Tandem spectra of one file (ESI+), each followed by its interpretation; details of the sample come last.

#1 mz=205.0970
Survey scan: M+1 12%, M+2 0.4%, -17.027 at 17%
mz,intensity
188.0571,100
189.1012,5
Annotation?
The ion is C11H13N2O2+. A better scan would help confirm this. Observed at 1042 s. Energy setting: 35.

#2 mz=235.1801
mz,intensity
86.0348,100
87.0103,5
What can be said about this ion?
Ion formula probably C14H23N2O+. Some main peaks are unassigned, so the spectrum may be mixed. Observed at 1044 s. Energy setting: 35.

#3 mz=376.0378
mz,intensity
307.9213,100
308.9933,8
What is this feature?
The ion is C15H17Cl3N3O2+. A better scan would help confirm this. Some main peaks are unassigned, so the spectrum may be mixed. Observed at 1046 s. Energy setting: 35.

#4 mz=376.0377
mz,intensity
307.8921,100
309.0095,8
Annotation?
The ion is C15H17Cl3N3O2+. A better scan would help confirm this. Some main peaks are unassigned, so the spectrum may be mixed. Observed at 1048 s. Energy setting: 35.

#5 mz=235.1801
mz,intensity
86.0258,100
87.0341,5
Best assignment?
Ion formula probably C14H23N2O+. Some main peaks are unassigned, so the spectrum may be mixed. Observed at 1039 s. Energy setting: 35.

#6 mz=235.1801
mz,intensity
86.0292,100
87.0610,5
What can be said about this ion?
Ion formula probably C14H23N2O+. Some main peaks are unassigned, so the spectrum may be mixed. Observed at 1047 s. Energy setting: 35.

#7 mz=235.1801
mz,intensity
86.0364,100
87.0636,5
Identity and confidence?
Ion formula probably C14H23N2O+. Some main peaks are unassigned, so the spectrum may be mixed. Observed at 1042 s. Energy setting: 35.

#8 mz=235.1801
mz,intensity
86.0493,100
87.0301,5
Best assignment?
Ion formula probably C14H23N2O+. Some main peaks are unassigned, so the spectrum may be mixed. Observed at 1049 s. Energy setting: 35.

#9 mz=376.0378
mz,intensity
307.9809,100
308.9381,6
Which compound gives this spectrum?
The ion is C15H17Cl3N3O2+. A better scan would help confirm this. Observed at 1043 s. Energy setting: 35.

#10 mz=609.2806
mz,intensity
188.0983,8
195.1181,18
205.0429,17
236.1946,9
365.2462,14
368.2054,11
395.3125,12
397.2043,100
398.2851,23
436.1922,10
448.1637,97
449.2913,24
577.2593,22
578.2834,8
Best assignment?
Tentatively Reserpine, COC(=O)C1C2CC3c4[nH]c5cc(OC)ccc5c4CCN3CC2CC(OC(=O)c2cc(OC)c(OC)c(OC)c2)C1OC (C33H40N2O9, [M+H]+). Observed at 1043 s. Energy setting: 35.
Structure candidates for C33H40N2O9 [M+H]+, most likely first: 62% Reserpine, COC(=O)C1C2CC3c4[nH]c5cc(OC)ccc5c4CCN3CC2CC(OC(=O)c2cc(OC)c(OC)c(OC)c2)C1OC | 38% none of these

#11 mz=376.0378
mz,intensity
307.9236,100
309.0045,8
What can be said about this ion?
The ion is C15H17Cl3N3O2+. A better scan would help confirm this. Some main peaks are unassigned, so the spectrum may be mixed. Observed at 1041 s. Energy setting: 35.

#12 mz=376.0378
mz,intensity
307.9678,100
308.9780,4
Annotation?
[M+H]+ of C15H16Cl3N3O2, probably Prochloraz, CCCN(CCOc1c(Cl)cc(Cl)cc1Cl)C(=O)n1ccnc1. A better scan would help confirm this. Observed at 1045 s. Energy setting: 35.
Structure candidates for C15H16Cl3N3O2 [M+H]+, most likely first: 81% Prochloraz, CCCN(CCOc1c(Cl)cc(Cl)cc1Cl)C(=O)n1ccnc1 | 19% none of these

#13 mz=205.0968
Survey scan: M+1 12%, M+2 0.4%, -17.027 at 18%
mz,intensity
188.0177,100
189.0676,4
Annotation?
The ion is C11H13N2O2+. A better scan would help confirm this. Some main peaks are unassigned, so the spectrum may be mixed. Observed at 1041 s. Energy setting: 35.

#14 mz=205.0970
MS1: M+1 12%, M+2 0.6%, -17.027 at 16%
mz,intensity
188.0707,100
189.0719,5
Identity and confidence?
Mass differences fit NH3 to 188.0707. Ion C11H13N2O2+, likely [M+H]+ of C11H12N2O2; structure open. Observed at 1044 s. Energy setting: 35.
Structure candidates for C11H12N2O2 [M+H]+, most likely first: 41% Tryptophan, NC(Cc1c[nH]c2ccccc12)C(=O)O | 20% 2-(1H-indol-3-ylmethylamino)acetic acid, O=C(O)CNCc1c[nH]c2ccccc12 | 39% none of these

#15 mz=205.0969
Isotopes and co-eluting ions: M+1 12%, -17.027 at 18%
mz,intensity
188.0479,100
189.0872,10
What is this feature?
Ion formula probably C11H13N2O2+. A better scan would help confirm this. Some main peaks are unassigned, so the spectrum may be mixed. Observed at 1038 s. Energy setting: 35.

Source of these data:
Species named by the depositors: Cucurbita maxima
Instrument: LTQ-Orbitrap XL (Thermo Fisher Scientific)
Sample metadata: organism: Cucurbita maxima; tissue: fruit; treatment: boiled; isolate: KDRI2022_SE67_CM0001
Study: LC-MS analysis of boiled squash
